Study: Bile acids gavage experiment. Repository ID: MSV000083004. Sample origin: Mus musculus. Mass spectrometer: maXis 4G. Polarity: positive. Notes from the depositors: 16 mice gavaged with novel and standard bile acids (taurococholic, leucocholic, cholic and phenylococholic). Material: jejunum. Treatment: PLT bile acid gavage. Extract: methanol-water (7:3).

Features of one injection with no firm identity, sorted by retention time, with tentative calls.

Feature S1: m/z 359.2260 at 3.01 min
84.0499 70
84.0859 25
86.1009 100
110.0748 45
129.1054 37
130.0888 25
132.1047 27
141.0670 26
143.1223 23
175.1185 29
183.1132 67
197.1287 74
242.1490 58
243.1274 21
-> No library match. No formula scored well.

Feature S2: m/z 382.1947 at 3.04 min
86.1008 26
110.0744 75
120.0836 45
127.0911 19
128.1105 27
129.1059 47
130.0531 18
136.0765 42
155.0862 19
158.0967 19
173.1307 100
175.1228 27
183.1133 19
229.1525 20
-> Tentative composition C18H28N3O6+. Some main peaks are unassigned, so the spectrum may be mixed.

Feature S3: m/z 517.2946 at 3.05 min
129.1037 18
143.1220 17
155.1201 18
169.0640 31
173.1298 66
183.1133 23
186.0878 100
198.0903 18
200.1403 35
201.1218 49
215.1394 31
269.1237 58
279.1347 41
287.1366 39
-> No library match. No formula scored well.

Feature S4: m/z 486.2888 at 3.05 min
86.1018 13
129.1049 10
157.0990 23
157.1334 16 "C8H17N2O+"
159.0759 10 "C6H11N2O3+"
169.1333 9 "C9H17N2O+"
185.0939 23
185.1272 19
197.1298 8 "C10H17N2O2+"
201.1275 7 "C14H17O+"
212.0997 10
215.1395 100 "C10H19N2O3+"
216.1416 8
229.1218 8
-> Likely formula C22H39N5O7 ([M+H]+, ion C22H40N5O7+). Likely class: Polypeptides. A better scan would help confirm this. (p = 0.80)

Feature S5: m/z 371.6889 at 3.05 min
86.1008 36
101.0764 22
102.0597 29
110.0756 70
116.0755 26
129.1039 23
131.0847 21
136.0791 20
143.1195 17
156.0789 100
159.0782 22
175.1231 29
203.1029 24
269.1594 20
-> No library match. No formula scored well.

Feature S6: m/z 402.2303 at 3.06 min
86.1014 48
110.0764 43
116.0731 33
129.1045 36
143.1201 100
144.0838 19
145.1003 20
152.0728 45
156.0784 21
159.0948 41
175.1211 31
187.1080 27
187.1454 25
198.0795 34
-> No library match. No formula scored well.

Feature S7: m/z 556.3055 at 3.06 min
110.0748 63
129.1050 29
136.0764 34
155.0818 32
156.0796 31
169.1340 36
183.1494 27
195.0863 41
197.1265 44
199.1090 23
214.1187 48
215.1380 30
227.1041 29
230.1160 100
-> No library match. No formula scored well. Small ions: 136.0764 C8H10NO+.

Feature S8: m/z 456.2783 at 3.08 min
86.1008 39
110.0757 39
120.0851 38
129.1062 44
143.1195 15
156.0789 24
171.1149 22
175.1211 17
183.1499 100 "C10H19N2O+"
197.1273 16 "C8H15N5O+•"
199.1106 22 "C12H13N3+•"
211.1452 42 "C11H19N2O2+"
227.1041 17 "C10H15N2O4+"
229.1527 22
-> Tentative composition C21H38N5O6+. (p = 0.54)
